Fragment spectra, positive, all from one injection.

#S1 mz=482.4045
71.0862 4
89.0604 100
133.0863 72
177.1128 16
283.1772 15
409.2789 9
Likely formula C25H52O7 ([M+NH4]+, ion C25H56NO7+). (p = 0.87). Retention 17.7 min. Collision energy 30.
Ranked candidates for C25H52O7 [M+NH4]+: CCCCCCCCCCCCCOCCOCCOCCOCCOCCOCCO: 0.27; CCCCCCCCCCCC(C)OCCOCCOCCOCCOCCOCCO (in silico): 0.08; something else: 0.65
Peak formulas, by exact mass: 71.0862 = C5H11+; 283.1772 = C12H27O7+

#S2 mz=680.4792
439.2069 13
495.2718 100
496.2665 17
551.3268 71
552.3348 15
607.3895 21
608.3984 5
Best ion formula, uncertain: C42H67NO4P+. This scan alone may not settle the call. Retention 17.7 min. Collision energy 30.

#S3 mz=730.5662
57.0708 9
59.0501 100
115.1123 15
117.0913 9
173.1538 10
Likely formula C37H76O12 ([M+NH4]+, ion C37H80NO12+). (p = 0.88). Retention 17.7 min. Collision energy 30.
Ranked candidates for C37H76O12 [M+NH4]+: CCCCOCC(C)OCC(C)OCC(C)OCC(C)OCC(C)OCC(C)OCC(C)OCC(C)OCC(C)OCC(C)OCC(C)O: 0.35; CCCCOC(C)COC(C)COC(C)COC(C)COC(C)COC(C)COC(C)COC(C)COC(C)COC(C)COC(C)CO: 0.20; CCCCOCCCOCCCOCCCOCCCOCCCOCCCOCCCOCCCOCCCOCCCOCCCO: 0.03; something else: 0.42
Peak formulas, by exact mass: 57.0708 = C4H9+; 59.0501 = C3H7O+; 115.1123 = C7H15O+; 117.0913 = C6H13O2+; 173.1538 = C10H21O2+

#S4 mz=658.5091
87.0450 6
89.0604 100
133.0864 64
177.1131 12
Likely formula C33H68O11 ([M+NH4]+, ion C33H72NO11+). (p = 0.78). Retention 17.7 min. Collision energy 30.
Ranked candidates for C33H68O11 [M+NH4]+: C13-Alcohol-10-ethoxylate, CCCCCCCCCCCCCOCCOCCOCCOCCOCCOCCOCCOCCOCCOCCO: 0.23; CCCCCCCCCCCC(C)OCCOCCOCCOCCOCCOCCOCCOCCOCCOCCO: 0.20; CC(C)CCCCCCCCCCOCCOCCOCCOCCOCCOCCOCCOCCOCCOCCO: 0.05; something else: 0.52
Peak formulas, by exact mass: 87.0450 = C4H7O2+; 89.0604 = C4H9O2+; 133.0864 = C6H13O3+; 177.1131 = C8H17O4+

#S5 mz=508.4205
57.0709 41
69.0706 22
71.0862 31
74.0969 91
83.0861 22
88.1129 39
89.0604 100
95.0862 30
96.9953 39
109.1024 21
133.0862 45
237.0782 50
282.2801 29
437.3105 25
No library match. Formula: undetermined. Small ions: 133.0862 C6H13O3+, 95.0862 C7H11+, 89.0604 C4H9O2+, 88.1129 C5H14N+, 83.0861 C6H11+, 74.0969 C4H12N+, 71.0862 C5H11+, 69.0706 C5H9+. Possible markers: 133.0862 (polyethylene glycol unit), 89.0604 (polyethylene glycol unit). Retention 17.7 min. Collision energy 30.

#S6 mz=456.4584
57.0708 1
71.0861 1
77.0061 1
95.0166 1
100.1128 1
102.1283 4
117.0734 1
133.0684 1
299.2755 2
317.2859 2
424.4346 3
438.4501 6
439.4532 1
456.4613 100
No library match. Formula: undetermined. Mass differences fit H2O to 438.4501, CH4O to 424.4346. Small ions: 102.1283 C6H16N+, 100.1128 C6H14N+, 71.0861 C5H11+. Retention 17.7 min. Collision energy 30.

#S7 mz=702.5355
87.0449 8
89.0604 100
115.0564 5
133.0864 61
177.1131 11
Best ion formula, uncertain: C35H76NO12+. (p = 0.58). Retention 17.7 min. Collision energy 30.
Ranked candidates for C35H72O12 [M+NH4]+: CCCCCCCCCCCCCOCCOCCOCCOCCOCCOCCOCCOCCOCCOCCOCCO: 0.41; something else: 0.59
Peak formulas, by exact mass: 87.0449 = C4H7O2+; 89.0604 = C4H9O2+; 133.0864 = C6H13O3+; 177.1131 = C8H17O4+

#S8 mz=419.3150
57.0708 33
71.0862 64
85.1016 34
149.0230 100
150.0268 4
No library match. Formula: undetermined. Small ions: 85.1016 C6H13+, 71.0862 C5H11+. Retention 17.8 min. Collision energy 30.

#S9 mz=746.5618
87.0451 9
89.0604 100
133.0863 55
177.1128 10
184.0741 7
Best ion formula, uncertain: C37H80NO13+. (p = 0.66). Retention 17.8 min. Collision energy 30.
Ranked candidates for C37H76O13 [M+NH4]+: CCCCCCCCCCCCCOCCOCCOCCOCCOCCOCCOCCOCCOCCOCCOCCOCCO: 0.16; CCCCCCCCCCCC(C)OCCOCCOCCOCCOCCOCCOCCOCCOCCOCCOCCOCCO (in silico): 0.06; something else: 0.78
Peak formulas, by exact mass: 87.0451 = C4H7O2+; 89.0604 = C4H9O2+; 133.0863 = C6H13O3+; 177.1128 = C8H17O4+

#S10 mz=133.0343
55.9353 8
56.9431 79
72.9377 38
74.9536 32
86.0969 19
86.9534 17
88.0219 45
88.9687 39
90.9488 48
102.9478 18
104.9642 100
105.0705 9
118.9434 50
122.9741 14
Likely inorganic or metal-containing ion. (p = 0.80). Retention 17.8 min. Collision energy 30.

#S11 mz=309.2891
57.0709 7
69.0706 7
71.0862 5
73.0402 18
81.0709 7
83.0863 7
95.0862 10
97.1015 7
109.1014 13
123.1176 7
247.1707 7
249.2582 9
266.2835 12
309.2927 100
Tentatively [(9Z,12Z)-octadeca-9,12-dienyl]urea, CCCCCC=CCC=CCCCCCCCCNC(N)=O or a related isomer (C19H36N2O, [M+H]+). (p = 0.59). Retention 17.8 min. Collision energy 30.
Ranked candidates for C19H36N2O [M+H]+: [(9Z,12Z)-octadeca-9,12-dienyl]urea, CCCCCC=CCC=CCCCCCCCCNC(N)=O: 0.59; something else: 0.41
Peak formulas, by exact mass: 57.0709 = C4H9+; 69.0706 = C5H9+; 71.0862 = C5H11+; 73.0402 = C2H5N2O+; 81.0709 = C6H9+; 83.0863 = C6H11+; 95.0862 = C7H11+; 97.1015 = C7H13+; 109.1014 = C8H13+; 123.1176 = C9H15+; 249.2582 = C18H33+; 309.2927 = C19H37N2O+ (precursor)

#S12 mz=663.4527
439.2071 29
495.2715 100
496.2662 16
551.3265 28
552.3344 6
Best ion formula, uncertain: C42H64O4P+. This ion alone may not settle the call. Much of the strong signal is not assigned to this ion. Retention 17.8 min. Collision energy 30.

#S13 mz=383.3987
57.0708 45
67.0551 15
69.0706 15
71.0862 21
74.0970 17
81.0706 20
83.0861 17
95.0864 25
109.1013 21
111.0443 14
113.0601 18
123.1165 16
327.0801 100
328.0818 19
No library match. Formula: undetermined. Small ions: 113.0601 C6H9O2+, 111.0443 C6H7O2+, 109.1013 C8H13+, 95.0864 C7H11+, 83.0861 C6H11+, 81.0706 C6H9+, 74.0970 C4H12N+, 71.0862 C5H11+, 69.0706 C5H9+. Retention 17.8 min. Collision energy 30.

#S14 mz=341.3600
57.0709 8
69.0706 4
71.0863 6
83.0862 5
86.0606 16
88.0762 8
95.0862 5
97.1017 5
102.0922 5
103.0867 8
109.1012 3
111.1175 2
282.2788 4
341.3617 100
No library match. Formula: undetermined. Small ions: 111.1175 C8H15+, 109.1012 C8H13+, 103.0867 C4H11N2O+, 102.0922 C5H12NO+, 97.1017 C7H13+, 95.0862 C7H11+, 88.0762 C4H10NO+, 86.0606 C4H8NO+, 83.0862 C6H11+, 71.0863 C5H11+, 69.0706 C5H9+. Retention 17.8 min. Collision energy 30.

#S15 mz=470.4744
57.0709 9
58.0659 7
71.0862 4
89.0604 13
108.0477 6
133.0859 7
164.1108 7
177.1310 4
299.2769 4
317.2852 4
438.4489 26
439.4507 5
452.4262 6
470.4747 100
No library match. Formula: undetermined. Small ions: 133.0859 C6H13O3+, 89.0604 C4H9O2+, 71.0862 C5H11+. Possible markers: 133.0859 (polyethylene glycol unit), 89.0604 (polyethylene glycol unit). Retention 17.8 min. Collision energy 30.

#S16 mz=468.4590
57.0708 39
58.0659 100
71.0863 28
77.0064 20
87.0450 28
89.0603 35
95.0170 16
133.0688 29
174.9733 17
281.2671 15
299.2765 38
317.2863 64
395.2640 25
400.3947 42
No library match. Formula: undetermined. Small ions: 89.0603 C4H9O2+, 71.0863 C5H11+. Possible markers: 89.0603 (polyethylene glycol unit). Retention 17.8 min. Collision energy 30.

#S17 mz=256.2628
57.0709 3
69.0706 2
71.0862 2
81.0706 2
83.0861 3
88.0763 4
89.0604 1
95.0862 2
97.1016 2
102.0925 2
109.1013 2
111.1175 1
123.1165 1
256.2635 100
Tentatively Palmitamide, CCCCCCCCCCCCCCCC(N)=O or a related isomer (C16H33NO, [M+H]+). (p = 0.55). Retention 17.8 min. Collision energy 30.
Ranked candidates for C16H33NO [M+H]+: Palmitamide, CCCCCCCCCCCCCCCC(N)=O: 0.55; something else: 0.45
Peak formulas, by exact mass: 57.0709 = C4H9+; 69.0706 = C5H9+; 71.0862 = C5H11+; 81.0706 = C6H9+; 83.0861 = C6H11+; 88.0763 = C4H10NO+; 95.0862 = C7H11+; 97.1016 = C7H13+; 102.0925 = C5H12NO+; 109.1013 = C8H13+; 111.1175 = C8H15+; 123.1165 = C9H15+; 256.2635 = C16H34NO+ (precursor)

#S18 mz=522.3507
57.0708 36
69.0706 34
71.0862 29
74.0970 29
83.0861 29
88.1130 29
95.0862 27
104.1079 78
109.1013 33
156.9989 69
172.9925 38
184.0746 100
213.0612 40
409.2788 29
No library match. Formula: undetermined. Small ions: 109.1013 C8H13+, 104.1079 C5H14NO+, 95.0862 C7H11+, 83.0861 C6H11+, 74.0970 C4H12N+, 71.0862 C5H11+, 69.0706 C5H9+. Possible markers: 104.1079 (choline). Retention 17.8 min. Collision energy 30.

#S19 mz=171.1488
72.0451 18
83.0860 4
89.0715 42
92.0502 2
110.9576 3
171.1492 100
[M+H]+ of C9H18N2O; best candidate, uncertain: 3-Cyclohexyl-1,1-dimethylurea, CN(C)C(=O)NC1CCCCC1. (p = 0.65). Retention 17.8 min. Collision energy 30.
Ranked candidates for C9H18N2O [M+H]+: 3-Cyclohexyl-1,1-dimethylurea, CN(C)C(=O)NC1CCCCC1: 0.65; something else: 0.35
Peak formulas, by exact mass: 72.0451 = C3H6NO+; 83.0860 = C6H11+; 89.0715 = C3H9N2O+; 92.0502 = C6H6N+; 171.1492 = C9H19N2O+ (precursor)

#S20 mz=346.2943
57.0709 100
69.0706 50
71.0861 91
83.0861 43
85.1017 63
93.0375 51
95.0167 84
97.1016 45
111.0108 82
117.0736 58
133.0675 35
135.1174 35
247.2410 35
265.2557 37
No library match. Formula: undetermined. Small ions: 135.1174 C10H15+, 97.1016 C7H13+, 85.1017 C6H13+, 83.0861 C6H11+, 71.0861 C5H11+, 69.0706 C5H9+. Retention 17.8 min. Collision energy 30.

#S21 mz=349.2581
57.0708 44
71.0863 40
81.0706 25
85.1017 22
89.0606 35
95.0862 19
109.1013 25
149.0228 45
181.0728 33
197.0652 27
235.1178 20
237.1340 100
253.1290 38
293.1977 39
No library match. Formula: undetermined. Mass differences fit C4H8 to 293.1977. Small ions: 109.1013 C8H13+, 95.0862 C7H11+, 89.0606 C4H9O2+, 85.1017 C6H13+, 81.0706 C6H9+. Possible markers: 89.0606 (polyethylene glycol unit). Retention 17.8 min. Collision energy 30.

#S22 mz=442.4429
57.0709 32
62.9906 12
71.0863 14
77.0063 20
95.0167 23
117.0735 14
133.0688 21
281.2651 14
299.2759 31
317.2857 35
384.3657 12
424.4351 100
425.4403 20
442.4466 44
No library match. Formula: undetermined. Mass differences fit H2O to 424.4351. Small ions: 71.0863 C5H11+. Retention 17.8 min. Collision energy 30.

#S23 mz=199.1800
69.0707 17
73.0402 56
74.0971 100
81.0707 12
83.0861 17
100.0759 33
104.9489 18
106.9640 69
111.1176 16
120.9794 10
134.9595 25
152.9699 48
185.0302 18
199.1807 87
Likely formula C11H22N2O ([M+H]+, ion C11H23N2O+). (p = 0.88). Retention 17.9 min. Collision energy 30.
Ranked candidates for C11H22N2O [M+H]+: 3-cyclohexyl-1,1-diethylurea, CCN(CC)C(=O)NC1CCCCC1: 0.10; something else: 0.90
Peak formulas, by exact mass: 69.0707 = C5H9+; 73.0402 = C2H5N2O+; 74.0971 = C4H12N+; 81.0707 = C6H9+; 83.0861 = C6H11+; 100.0759 = C5H10NO+; 111.1176 = C8H15+; 199.1807 = C11H23N2O+ (precursor)

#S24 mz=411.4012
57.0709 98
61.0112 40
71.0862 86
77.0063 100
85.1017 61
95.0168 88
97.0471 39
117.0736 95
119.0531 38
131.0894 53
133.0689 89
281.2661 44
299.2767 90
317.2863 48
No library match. Formula: undetermined. Small ions: 85.1017 C6H13+, 71.0862 C5H11+. Retention 17.9 min. Collision energy 30.

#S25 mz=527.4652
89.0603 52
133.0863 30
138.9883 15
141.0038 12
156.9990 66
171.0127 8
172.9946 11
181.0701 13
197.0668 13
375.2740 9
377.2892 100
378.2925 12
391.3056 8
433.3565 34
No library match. Formula: undetermined. Small ions: 133.0863 C6H13O3+, 89.0603 C4H9O2+. Possible markers: 133.0863 (polyethylene glycol unit), 89.0603 (polyethylene glycol unit). Retention 17.9 min. Collision energy 30.

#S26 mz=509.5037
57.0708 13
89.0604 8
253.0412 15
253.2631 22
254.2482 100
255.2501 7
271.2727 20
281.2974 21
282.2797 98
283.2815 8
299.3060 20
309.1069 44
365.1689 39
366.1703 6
Likely N-[2-(tetradecanoylamino)ethyl]hexadecanamide, CCCCCCCCCCCCCCCC(=O)NCCNC(=O)CCCCCCCCCCCCC or a close isomer (C32H64N2O2, [M+H]+). (p = 0.72). Retention 17.9 min. Collision energy 30.
Ranked candidates for C32H64N2O2 [M+H]+: N-[2-(tetradecanoylamino)ethyl]hexadecanamide, CCCCCCCCCCCCCCCC(=O)NCCNC(=O)CCCCCCCCCCCCC: 0.72; something else: 0.28
Peak formulas, by exact mass: 57.0708 = C4H9+; 254.2482 = C16H32NO+; 282.2797 = C18H36NO+; 299.3060 = C18H39N2O+

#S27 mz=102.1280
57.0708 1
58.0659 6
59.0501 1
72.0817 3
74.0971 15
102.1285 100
Likely Triethylamine, CCN(CC)CC (C6H15N, [M+H]+). Class: Organonitrogen compounds. (p = 0.77). Retention 17.9 min. Collision energy 30.
Ranked candidates for C6H15N [M+H]+: Triethylamine, CCN(CC)CC: 0.77; something else: 0.23
Peak formulas, by exact mass: 57.0708 = C4H9+; 58.0659 = C3H8N+; 72.0817 = C4H10N+; 74.0971 = C4H12N+; 102.1285 = C6H16N+ (precursor)

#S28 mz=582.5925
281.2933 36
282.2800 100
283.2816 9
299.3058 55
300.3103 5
Tentatively N-[2-(hexadecanoylamino)ethyl]octadecanamide, CCCCCCCCCCCCCCCCCC(=O)NCCNC(=O)CCCCCCCCCCCCCCC or a related isomer (C36H72N2O2, [M+NH4]+). (p = 0.65). Retention 17.9 min. Collision energy 30.
Ranked candidates for C36H72N2O2 [M+NH4]+: N-[2-(hexadecanoylamino)ethyl]octadecanamide, CCCCCCCCCCCCCCCCCC(=O)NCCNC(=O)CCCCCCCCCCCCCCC: 0.65; something else: 0.35
Peak formulas, by exact mass: 282.2800 = C18H36NO+; 299.3058 = C18H39N2O+

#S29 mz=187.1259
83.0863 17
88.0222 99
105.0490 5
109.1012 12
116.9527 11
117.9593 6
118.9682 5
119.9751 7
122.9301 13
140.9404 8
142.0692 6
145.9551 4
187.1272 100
[M+H]+ of C9H18N2S; best candidate, uncertain: 3-cyclohexyl-1,1-dimethylthiourea, CN(C)C(=S)NC1CCCCC1. (p = 0.62). Retention 17.9 min. Collision energy 30.
Ranked candidates for C9H18N2S [M+H]+: 3-cyclohexyl-1,1-dimethylthiourea, CN(C)C(=S)NC1CCCCC1: 0.62; something else: 0.38
Peak formulas, by exact mass: 83.0863 = C6H11+; 88.0222 = C3H6NS+; 105.0490 = C3H9N2S+; 109.1012 = C8H13+; 142.0692 = C7H12NS+; 187.1272 = C9H19N2S+ (precursor)

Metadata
Source: Homo sapiens
Mass spectrometer: Agilent 6545 QTOF
Material: breast cancer cells
Strain: MDA-MB-231
Genotype: KDM2B knockdown (shKDM2B)
Extract: 80% methanol
Sample: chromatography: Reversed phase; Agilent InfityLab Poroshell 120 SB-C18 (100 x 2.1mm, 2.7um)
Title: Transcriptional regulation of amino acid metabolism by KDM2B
